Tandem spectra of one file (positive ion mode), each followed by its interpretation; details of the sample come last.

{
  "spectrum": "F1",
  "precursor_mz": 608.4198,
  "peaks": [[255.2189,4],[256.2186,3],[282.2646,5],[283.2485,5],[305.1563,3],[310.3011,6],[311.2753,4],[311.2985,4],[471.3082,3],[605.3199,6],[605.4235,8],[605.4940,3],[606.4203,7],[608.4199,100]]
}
Best ion formula, uncertain: C31H64NO6P2+. A better scan would help confirm this. It comes off at 7.8 min.

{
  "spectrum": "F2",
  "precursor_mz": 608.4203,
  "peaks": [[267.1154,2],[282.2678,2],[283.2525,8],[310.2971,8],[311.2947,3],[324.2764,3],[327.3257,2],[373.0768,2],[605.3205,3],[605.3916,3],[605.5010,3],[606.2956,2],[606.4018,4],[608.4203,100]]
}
Best ion formula, uncertain: C31H64NO6P2+. A better scan would help confirm this. It comes off at 7.9 min.

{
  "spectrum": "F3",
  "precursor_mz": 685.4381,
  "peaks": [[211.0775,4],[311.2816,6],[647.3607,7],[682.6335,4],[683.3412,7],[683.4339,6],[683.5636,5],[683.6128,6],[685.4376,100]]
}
Ion formula C42H63NaO4P+; adduct and structure open. This ion alone may not settle the call. It comes off at 7.9 min.

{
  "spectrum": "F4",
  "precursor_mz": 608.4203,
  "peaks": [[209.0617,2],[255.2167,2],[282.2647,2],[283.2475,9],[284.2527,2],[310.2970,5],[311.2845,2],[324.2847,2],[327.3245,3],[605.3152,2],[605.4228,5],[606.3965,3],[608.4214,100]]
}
Best ion formula, uncertain: C31H64NO6P2+. A better scan would help confirm this. It comes off at 7.9 min.

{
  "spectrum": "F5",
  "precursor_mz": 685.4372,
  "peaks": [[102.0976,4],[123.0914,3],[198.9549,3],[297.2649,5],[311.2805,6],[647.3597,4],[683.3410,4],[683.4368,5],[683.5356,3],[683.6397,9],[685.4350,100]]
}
Ion formula C42H63NaO4P+; adduct and structure open. This ion alone may not settle the call. It comes off at 7.9 min.

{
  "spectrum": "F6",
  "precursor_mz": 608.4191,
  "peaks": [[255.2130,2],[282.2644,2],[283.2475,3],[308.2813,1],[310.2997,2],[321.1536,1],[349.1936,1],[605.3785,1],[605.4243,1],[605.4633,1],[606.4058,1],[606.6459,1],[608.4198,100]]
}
Best ion formula, uncertain: C31H64NO6P2+. A better scan would help confirm this. It comes off at 7.9 min.

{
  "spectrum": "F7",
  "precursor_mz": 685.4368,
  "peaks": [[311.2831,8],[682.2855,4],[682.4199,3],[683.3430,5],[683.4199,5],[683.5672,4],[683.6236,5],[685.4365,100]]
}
Ion formula C42H63NaO4P+; adduct and structure open. This ion alone may not settle the call. It comes off at 7.9 min.

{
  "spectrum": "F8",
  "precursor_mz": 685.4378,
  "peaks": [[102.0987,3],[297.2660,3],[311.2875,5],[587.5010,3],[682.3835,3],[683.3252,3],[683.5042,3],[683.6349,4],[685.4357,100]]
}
Ion formula C42H63NaO4P+; adduct and structure open. This ion alone may not settle the call. It comes off at 8.0 min.

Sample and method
Organism listed for the study: Skin microbe isolates
Mass spectrometer: impact HD
Preparation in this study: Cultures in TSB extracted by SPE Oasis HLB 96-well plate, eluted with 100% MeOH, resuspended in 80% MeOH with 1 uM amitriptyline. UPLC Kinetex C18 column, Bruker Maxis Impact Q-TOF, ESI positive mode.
Sample: material: culture extract of skin isolate; setting: human skin isolate; extract: SPE HLB, 100% MeOH elution; medium: TSB
Study: Human Skin Microbiome Isolates
Accession: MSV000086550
